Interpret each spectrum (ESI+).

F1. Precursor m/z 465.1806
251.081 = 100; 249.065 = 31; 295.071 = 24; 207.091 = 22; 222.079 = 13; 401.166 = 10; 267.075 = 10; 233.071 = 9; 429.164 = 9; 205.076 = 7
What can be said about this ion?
Mass differences fit CH2O2 + H2O to 401.166. Peaks explained: 251.081 C15H11N2O2+, 249.065 C15H9N2O2+. Tentative composition C29H25N2O4+. Elutes at 329 s.

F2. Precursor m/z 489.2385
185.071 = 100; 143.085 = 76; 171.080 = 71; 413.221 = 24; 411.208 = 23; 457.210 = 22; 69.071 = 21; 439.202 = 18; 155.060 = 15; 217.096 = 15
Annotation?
Fragments: 439.202 C28H27N2O3+, 411.208 C27H27N2O2+, 185.071 C11H9N2O+, 171.080 C12H11O+, 143.085 C11H11+, 69.071 C5H9+. Tentative composition C29H33N2O5+. Elutes at 322 s.

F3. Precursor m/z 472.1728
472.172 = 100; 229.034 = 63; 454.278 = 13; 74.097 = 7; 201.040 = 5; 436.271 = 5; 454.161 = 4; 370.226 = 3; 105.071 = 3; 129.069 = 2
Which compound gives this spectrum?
Ion C26H27NNaO6+, likely [M+Na]+ of C26H27NO6; structure open. This ion alone may not settle the call. Elutes at 316 s.

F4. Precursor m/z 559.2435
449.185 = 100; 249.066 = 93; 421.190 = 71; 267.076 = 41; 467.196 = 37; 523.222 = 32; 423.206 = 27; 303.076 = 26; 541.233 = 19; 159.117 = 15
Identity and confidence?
Mass differences fit H2O to 541.233, 2 H2O to 523.222. Assigned ions: 449.185 C29H25N2O3+, 249.066 C15H9N2O2+. Ion C32H35N2O7+, likely [M+H]+ of C32H34N2O7; structure open. Elutes at 328 s.

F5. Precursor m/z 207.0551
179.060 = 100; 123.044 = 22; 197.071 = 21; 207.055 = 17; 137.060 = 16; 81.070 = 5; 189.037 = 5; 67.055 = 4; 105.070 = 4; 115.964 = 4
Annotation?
Mass differences fit CO to 179.060. [M+H-H2O]+ of C13H8N2O2, probably phenazine-1-carboxylic acid, O=C(O)c1cccc2nc3ccccc3nc12. A better scan would help confirm this. Elutes at 325 s.
Ranked candidates for C13H8N2O2 [M+H-H2O]+: phenazine-1-carboxylic acid, O=C(O)c1cccc2nc3ccccc3nc12: 0.79; something else: 0.21

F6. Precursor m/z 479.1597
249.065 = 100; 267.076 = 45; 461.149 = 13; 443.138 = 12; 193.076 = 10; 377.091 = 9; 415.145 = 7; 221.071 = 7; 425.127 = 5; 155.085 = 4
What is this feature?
Mass differences fit H2O to 461.149. Tentative composition C29H23N2O5+. This ion alone may not settle the call. Elutes at 318 s.

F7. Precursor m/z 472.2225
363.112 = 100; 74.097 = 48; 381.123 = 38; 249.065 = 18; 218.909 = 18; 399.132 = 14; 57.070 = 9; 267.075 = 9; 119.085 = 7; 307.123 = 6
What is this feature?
Small ions: 119.085 C9H11+, 74.097 C4H12N+. Elutes at 331 s.

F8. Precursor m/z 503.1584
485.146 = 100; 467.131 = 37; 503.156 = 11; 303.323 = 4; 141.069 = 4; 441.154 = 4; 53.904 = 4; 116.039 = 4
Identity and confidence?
Tentative composition C29H24N2NaO5+. This ion alone may not settle the call. Elutes at 331 s.

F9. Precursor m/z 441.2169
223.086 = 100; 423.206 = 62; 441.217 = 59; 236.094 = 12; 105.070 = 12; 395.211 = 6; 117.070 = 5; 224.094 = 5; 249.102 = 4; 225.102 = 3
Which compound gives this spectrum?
Ion C28H29N2O3+, likely [M+H]+ of C28H28N2O3; structure open. Elutes at 324 s.

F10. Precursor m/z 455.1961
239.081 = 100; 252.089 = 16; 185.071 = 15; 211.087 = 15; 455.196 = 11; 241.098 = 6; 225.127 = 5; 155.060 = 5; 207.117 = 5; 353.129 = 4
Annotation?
Fragment formulas: 239.081 C14H11N2O2+, 185.071 C11H9N2O+. Tentative composition C28H27N2O4+. Elutes at 328 s.

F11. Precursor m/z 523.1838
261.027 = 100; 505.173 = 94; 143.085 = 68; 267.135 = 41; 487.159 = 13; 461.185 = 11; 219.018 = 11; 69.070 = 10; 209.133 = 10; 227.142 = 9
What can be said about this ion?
Tentative composition C29H28N2NaO6+. This ion alone may not settle the call. Elutes at 334 s.

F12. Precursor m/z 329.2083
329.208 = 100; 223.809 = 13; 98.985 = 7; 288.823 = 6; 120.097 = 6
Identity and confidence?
Ion formula C19H30NaO3+; adduct and structure open. This ion alone may not settle the call. Elutes at 333 s.

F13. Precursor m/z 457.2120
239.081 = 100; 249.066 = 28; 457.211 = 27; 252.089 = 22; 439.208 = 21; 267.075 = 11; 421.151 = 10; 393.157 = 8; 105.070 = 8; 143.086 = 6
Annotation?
Tentative composition C28H29N2O4+. A better scan would help confirm this. Elutes at 327 s.

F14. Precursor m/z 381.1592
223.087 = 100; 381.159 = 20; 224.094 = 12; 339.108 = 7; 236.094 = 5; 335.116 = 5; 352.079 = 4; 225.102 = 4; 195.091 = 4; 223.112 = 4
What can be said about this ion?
Peaks explained: 225.102 C14H13N2O+, 223.087 C14H11N2O+, 195.091 C13H11N2+. Ion C25H21N2O2+, likely [M+H]+ of C25H20N2O2; structure open. Elutes at 318 s.

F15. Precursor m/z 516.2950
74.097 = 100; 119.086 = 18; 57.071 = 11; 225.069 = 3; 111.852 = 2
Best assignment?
Small ions: 119.086 C9H11+, 74.097 C4H12N+. Tentative formulas, best first: C29H42NO7+ (63% of fragment height). Elutes at 322 s.

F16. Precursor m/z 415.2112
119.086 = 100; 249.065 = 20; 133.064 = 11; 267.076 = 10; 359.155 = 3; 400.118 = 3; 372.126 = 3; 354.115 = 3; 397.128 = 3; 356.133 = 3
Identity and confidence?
Assigned ions: 133.064 C9H9O+, 119.086 C9H11+. Ion formula C24H31O6+; adduct and structure open. Elutes at 319 s.
Ranked candidates: Schizandrin, COc1cc2c(c(OC)c1OC)-c1c(cc(OC)c(OC)c1OC)CC(C)(O)C(C)C2 as [M+H-H2O]+: 0.21; CCc1ccc(C2OC3COC(c4ccc(CC)cc4)OC3C(C(O)CO)O2)cc1 as [M+H]+: 0.05; Dimethyldibenzylidene sorbitol, Cc1ccc(C2OC3COC(c4ccc(C)c(C)c4)OC3C(C(O)CO)O2)cc1C as [M+H]+: 0.05; something else: 0.69

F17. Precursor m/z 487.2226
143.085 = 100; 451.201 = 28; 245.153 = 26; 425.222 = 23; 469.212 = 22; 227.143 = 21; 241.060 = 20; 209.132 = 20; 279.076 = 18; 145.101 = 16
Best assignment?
Mass differences fit 2 H2O to 451.201. Main product ions: 451.201 C29H27N2O3+, 425.222 C28H29N2O2+, 245.153 C16H21O2+, 143.085 C11H11+. Tentative composition C29H31N2O5+. Elutes at 320 s.

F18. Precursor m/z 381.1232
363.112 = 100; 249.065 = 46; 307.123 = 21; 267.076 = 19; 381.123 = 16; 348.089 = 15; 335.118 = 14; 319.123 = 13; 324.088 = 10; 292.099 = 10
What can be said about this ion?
Mass differences fit CH2O2 to 335.118, C2H2O3 to 307.123. Assigned ions: 363.112 C24H15N2O2+, 307.123 C22H15N2+, 249.065 C15H9N2O2+. Ion C24H17N2O3+, likely [M+H]+ of C24H16N2O3; structure open. Elutes at 332 s.

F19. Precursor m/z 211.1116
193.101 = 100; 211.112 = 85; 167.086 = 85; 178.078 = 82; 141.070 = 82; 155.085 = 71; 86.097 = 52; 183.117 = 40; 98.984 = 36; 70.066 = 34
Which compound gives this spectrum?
Mass differences fit H2O to 193.101, CO to 183.117. Small ions: 155.085 C12H11+, 141.070 C11H9+, 86.097 C5H12N+. Commonly read as 86.097 (leucine or isoleucine immonium), though other structures fit. Elutes at 320 s.

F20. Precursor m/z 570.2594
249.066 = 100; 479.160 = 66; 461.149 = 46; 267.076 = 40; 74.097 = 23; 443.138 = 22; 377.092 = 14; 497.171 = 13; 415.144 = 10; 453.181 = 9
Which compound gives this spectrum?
Small ions: 74.097 C4H12N+. Elutes at 318 s.

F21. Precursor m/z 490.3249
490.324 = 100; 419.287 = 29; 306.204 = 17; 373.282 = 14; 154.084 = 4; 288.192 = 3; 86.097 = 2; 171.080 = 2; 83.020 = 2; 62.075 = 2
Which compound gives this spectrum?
Main product ions: 373.282 C21H38N2NaO2+, 306.204 C16H29NNaO3+. Ion C25H45N3NaO5+, likely [M+Na]+ of C25H45N3O5; structure open. Elutes at 324 s.

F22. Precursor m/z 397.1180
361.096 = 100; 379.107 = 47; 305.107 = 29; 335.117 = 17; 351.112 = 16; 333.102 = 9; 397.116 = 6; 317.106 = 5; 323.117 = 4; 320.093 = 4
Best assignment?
Mass differences fit CH2O2 to 351.112. Fragments: 379.107 C24H15N2O3+, 351.112 C23H15N2O2+, 333.102 C23H13N2O+, 305.107 C22H13N2+. Ion C24H17N2O4+, likely [M+H]+ of C24H16N2O4; structure open. Elutes at 320 s.

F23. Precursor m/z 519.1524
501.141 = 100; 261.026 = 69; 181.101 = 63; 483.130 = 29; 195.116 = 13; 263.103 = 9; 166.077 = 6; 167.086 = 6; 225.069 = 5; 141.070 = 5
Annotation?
Tentative composition C29H24N2NaO6+. This ion alone may not settle the call. Elutes at 330 s.

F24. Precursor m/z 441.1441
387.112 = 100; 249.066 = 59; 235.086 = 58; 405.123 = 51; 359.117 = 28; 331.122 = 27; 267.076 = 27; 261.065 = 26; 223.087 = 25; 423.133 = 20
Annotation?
Mass differences fit 2 H2O to 405.123, 3 H2O to 387.112. Assigned ions: 405.123 C26H17N2O3+, 387.112 C26H15N2O2+, 331.122 C24H15N2+, 261.065 C16H9N2O2+, 249.066 C15H9N2O2+, 235.086 C15H11N2O+. Ion C26H21N2O5+, likely [M+H]+ of C26H20N2O5; structure open. Elutes at 321 s.

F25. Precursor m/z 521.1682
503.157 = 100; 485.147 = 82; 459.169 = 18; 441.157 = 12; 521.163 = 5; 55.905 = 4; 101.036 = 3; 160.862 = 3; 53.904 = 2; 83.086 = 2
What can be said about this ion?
Tentative composition C29H26N2NaO6+. This ion alone may not settle the call. Elutes at 325 s.

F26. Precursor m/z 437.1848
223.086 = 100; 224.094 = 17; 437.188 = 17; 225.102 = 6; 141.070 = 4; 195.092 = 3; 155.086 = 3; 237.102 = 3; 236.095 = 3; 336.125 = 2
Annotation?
Tentative formulas, best first: C28H25N2O3+ (93% of fragment height); C20H29N4O5S+ (93% of fragment height). Elutes at 319 s.

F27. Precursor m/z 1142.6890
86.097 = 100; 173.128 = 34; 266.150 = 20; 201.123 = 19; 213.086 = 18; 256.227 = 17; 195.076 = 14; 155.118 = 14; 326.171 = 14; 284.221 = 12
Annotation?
Small ions: 173.128 C8H17N2O2+, 155.118 C8H15N2O+, 86.097 C5H12N+. Commonly read as 86.097 (leucine or isoleucine immonium), though other structures fit. Elutes at 333 s.

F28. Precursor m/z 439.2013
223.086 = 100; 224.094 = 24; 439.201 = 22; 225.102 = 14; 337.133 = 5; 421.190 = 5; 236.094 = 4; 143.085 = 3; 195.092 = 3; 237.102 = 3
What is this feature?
Fragments: 421.190 C28H25N2O2+, 225.102 C14H13N2O+, 223.086 C14H11N2O+. Tentative composition C28H27N2O3+. Elutes at 323 s.

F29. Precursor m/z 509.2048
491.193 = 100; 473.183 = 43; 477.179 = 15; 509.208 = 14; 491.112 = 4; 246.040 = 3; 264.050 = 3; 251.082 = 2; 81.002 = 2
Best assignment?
Mass differences fit CH4O to 477.179. Tentative composition C29H30N2NaO5+. This ion alone may not settle the call. Elutes at 320 s.

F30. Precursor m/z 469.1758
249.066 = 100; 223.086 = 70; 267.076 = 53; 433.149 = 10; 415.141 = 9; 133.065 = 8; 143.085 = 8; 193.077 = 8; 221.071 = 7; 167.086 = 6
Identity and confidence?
Tentative composition C28H25N2O5+. This ion alone may not settle the call. Elutes at 317 s.

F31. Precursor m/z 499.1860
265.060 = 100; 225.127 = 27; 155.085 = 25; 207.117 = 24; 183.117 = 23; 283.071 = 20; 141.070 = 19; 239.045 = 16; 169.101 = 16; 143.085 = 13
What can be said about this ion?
Peaks explained: 265.060 C15H9N2O3+, 225.127 C16H17O+, 155.085 C12H11+. Tentative composition C29H27N2O6+. Elutes at 332 s.

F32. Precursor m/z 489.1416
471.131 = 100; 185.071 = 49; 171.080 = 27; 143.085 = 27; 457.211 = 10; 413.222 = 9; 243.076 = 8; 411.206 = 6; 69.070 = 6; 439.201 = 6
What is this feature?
Mass differences fit H2O to 471.131. Small ions: 171.080 C12H11O+, 143.085 C11H11+. Tentative formulas, best first: C28H22N2NaO5+ (66% of fragment height). Elutes at 334 s.

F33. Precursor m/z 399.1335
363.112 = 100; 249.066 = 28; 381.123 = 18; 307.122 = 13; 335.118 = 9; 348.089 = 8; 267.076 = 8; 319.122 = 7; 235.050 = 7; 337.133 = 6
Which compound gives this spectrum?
Mass differences fit H2O to 381.123, 2 H2O to 363.112. Assigned ions: 381.123 C24H17N2O3+, 335.118 C23H15N2O+, 319.122 C23H15N2+, 307.122 C22H15N2+, 267.076 C15H11N2O3+, 249.066 C15H9N2O2+. Ion C24H19N2O4+, likely [M+H]+ of C24H18N2O4; structure open. Elutes at 332 s.

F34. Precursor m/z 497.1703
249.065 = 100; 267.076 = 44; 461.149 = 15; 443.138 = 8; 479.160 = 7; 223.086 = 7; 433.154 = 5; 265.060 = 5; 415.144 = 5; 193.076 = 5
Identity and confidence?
Tentative composition C29H25N2O6+. Elutes at 321 s.

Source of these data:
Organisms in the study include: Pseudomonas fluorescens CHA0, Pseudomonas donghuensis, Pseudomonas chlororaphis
Mass spectrometer: Q Exactive HF
Preparation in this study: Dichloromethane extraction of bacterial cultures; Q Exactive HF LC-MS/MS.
Study design: Three plant-growth-promoting Pseudomonas strains and their Tn5 mutants were extracted with dichloromethane and profiled by LC-MS/MS. The design compares mutants with wild types to identify metabolites controlled by the GacS/GacA two-component system.
Sample: extract: dichloromethane
Study: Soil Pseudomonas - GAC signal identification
Keywords: pseudomonas, two component system, biocontrol, antifungal
Accession: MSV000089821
